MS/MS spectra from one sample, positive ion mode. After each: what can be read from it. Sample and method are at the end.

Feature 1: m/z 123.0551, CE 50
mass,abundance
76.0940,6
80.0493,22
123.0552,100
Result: C6H7N2O+; most likely C6H6N2O as [M+H]+. No structure assigned. A better scan would help confirm this. Estimated probability 0.79. Retention 18.8 min.
Peak formulas, by exact mass: 80.0493 C5H6N+ (loss of HNCO); 123.0552 precursor
Candidates for C6H6N2O [M+H]+, with the chance of each: 44% Nicotinamide, NC(=O)c1cccnc1; 9% Isonicotinamide, NC(=O)c1ccncc1; 47% something else

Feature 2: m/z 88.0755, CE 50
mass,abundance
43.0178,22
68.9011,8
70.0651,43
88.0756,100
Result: C4H10NO+; most likely C4H9NO as [M+H]+. No structure assigned. Estimated probability 0.78. Retention 18.8 min.
Peak formulas, by exact mass: 43.0178 C2H3O+ (loss of C2H7N); 70.0651 C4H8N+ (loss of H2O); 88.0756 precursor
Candidates for C4H9NO [M+H]+, with the chance of each: 13% 3-aminobut-3-en-2-ol, C=C(N)C(C)O; 6% 2-(1-Aziridinyl)ethanol, OCCN1CC1; 4% (1-methylaziridin-2-yl)methanol, CN1CC1CO; 77% something else

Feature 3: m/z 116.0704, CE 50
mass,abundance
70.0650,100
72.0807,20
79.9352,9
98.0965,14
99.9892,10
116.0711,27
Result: C5H10NO2+; most likely C5H9NO2 as [M+H]+. No structure assigned. Estimated probability 0.85. Retention 18.8 min.
Peak formulas, by exact mass: 70.0650 C4H8N+ (loss of CH2O2); 72.0807 C4H10N+ (loss of CO2); 116.0711 precursor
Candidates for C5H9NO2 [M+H]+, with the chance of each: 37% Proline, O=C(O)C1CCCN1; 4% Allylglycine, C=CCC(N)C(=O)O; 3% 3-amino-4,4-dimethyloxetan-2-one, CC1(C)OC(=O)C1N; 56% something else

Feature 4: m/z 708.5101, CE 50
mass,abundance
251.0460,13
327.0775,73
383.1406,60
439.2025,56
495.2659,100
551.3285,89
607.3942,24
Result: Candidate ion formulas, none certain: C44H71NO4P+ (score 0.33, explains 91%). Retention 18.8 min.

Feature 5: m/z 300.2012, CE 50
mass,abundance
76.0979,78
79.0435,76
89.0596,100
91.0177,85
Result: Tentative composition C12H30NO7+. Another ion of the same compound would help confirm this. Estimated probability 0.84. Retention 18.8 min.
Peak formulas, by exact mass: 89.0596 C4H9O2+

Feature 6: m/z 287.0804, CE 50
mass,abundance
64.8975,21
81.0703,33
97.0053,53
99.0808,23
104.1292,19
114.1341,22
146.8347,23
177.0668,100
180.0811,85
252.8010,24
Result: Tentative composition C9H21O6P2+. Estimated probability 0.70. Retention 18.8 min.
Peak formulas, by exact mass: 81.0703 C6H9+; 97.0053 CH6O3P+; 99.0808 C6H11O+; 177.0668 C7H14O3P+
Candidates for C9H20O6P2 [M+H]+, with the chance of each: 26% CCC1(COP(C)(=O)OC)COP(C)(=O)OC1; 74% something else

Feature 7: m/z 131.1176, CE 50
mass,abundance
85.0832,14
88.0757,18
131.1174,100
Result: The ion is C6H15N2O+. A better scan would help confirm this. Estimated probability 0.95. Retention 18.8 min.
Peak formulas, by exact mass: 88.0757 C4H10NO+ (loss of C2H5N); 131.1174 precursor

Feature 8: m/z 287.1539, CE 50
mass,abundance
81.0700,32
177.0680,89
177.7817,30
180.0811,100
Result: Tentative composition C20H19N2+. Estimated probability 0.57. The spectrum may be mixed. Retention 18.8 min.
Peak formulas, by exact mass: 81.0700 C6H9+; 180.0811 C13H10N+

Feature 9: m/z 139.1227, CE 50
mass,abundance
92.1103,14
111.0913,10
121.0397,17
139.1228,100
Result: The ion is C8H15N2+. A better scan would help confirm this. Retention 18.8 min.

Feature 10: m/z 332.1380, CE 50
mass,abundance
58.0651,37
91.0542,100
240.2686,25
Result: By mass alone: 91.0542 C7H7+, 58.0651 C3H8N+. Candidate ion formulas, none certain: C11H28NO6P2+ (score 0.13, explains 74%). The spectrum may be mixed. Retention 18.9 min.

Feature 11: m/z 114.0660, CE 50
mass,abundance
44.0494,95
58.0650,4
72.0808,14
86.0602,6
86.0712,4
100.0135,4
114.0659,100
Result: [M+H]+ of C4H7N3O, probably Creatinine, CN1CC(=O)NC1=N. Estimated probability 0.87. Retention 18.9 min.
Peak formulas, by exact mass: 44.0494 C2H6N+ (loss of C2H2N2O); 58.0650 C3H8N+ (loss of CN2O); 86.0712 C3H8N3+ (loss of CO); 114.0659 precursor
Candidates for C4H7N3O [M+H]+, with the chance of each: 87% Creatinine, CN1CC(=O)NC1=N; 13% something else

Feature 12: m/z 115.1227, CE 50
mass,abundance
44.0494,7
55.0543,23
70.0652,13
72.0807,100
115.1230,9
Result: C6H15N2+; most likely C6H14N2 as [M+H]+. No structure assigned. Estimated probability 0.74. Retention 18.9 min.
Peak formulas, by exact mass: 44.0494 C2H6N+ (loss of C4H9N); 55.0543 C4H7+ (loss of C2H8N2); 70.0652 C4H8N+ (loss of C2H7N); 72.0807 C4H10N+ (loss of C2H5N); 115.1230 precursor
Candidates for C6H14N2 [M+H]+, with the chance of each: 5% 2,4,5-trimethylimidazolidine, CC1NC(C)C(C)N1; 4% 2-methyl-1,3-diazepane, CC1NCCCCN1; 4% N'-ethenylbutane-1,4-diamine, C=CNCCCCN; 3% 2-(aziridin-1-yl)-2-methylpropan-1-amine, CC(C)(CN)N1CC1; 84% something else

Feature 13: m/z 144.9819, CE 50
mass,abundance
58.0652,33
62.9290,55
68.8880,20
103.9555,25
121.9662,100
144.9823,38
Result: Reads as inorganic or metal-containing ion. Estimated probability 0.65. Retention 18.9 min.

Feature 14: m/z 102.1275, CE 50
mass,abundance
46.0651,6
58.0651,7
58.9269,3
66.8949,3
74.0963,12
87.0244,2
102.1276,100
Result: [M+H]+ of C6H15N; best candidate, uncertain: Triethylamine, CCN(CC)CC. Estimated probability 0.70. Retention 18.9 min.
Peak formulas, by exact mass: 46.0651 C2H8N+ (loss of C4H8); 58.0651 C3H8N+ (loss of C3H8); 74.0963 C4H12N+ (loss of C2H4); 102.1276 precursor
Candidates for C6H15N [M+H]+, with the chance of each: 70% Triethylamine, CCN(CC)CC; 30% something else

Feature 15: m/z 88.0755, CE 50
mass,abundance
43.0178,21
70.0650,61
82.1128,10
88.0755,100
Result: C4H10NO+; most likely C4H9NO as [M+H]+. No structure assigned. Estimated probability 0.84. Retention 18.9 min.
Peak formulas, by exact mass: 43.0178 C2H3O+ (loss of C2H7N); 70.0650 C4H8N+ (loss of H2O); 88.0755 precursor
Candidates for C4H9NO [M+H]+, with the chance of each: 16% 2-(1-Aziridinyl)ethanol, OCCN1CC1; 3% 1-(methylamino)prop-2-en-1-ol, C=CC(O)NC; 81% something else

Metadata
Source: Homo sapiens (uninfected)
Instrument: Thermo Orbitrap Exploris 240
Run details: time: 12 h; health: uninfected; treatment: vehicle (DMSO); material: red blood cells; chromatography: HILIC; Atlantis Premier BEH Z-HILIC (100 x 2.1mm, 1.7um)
Project: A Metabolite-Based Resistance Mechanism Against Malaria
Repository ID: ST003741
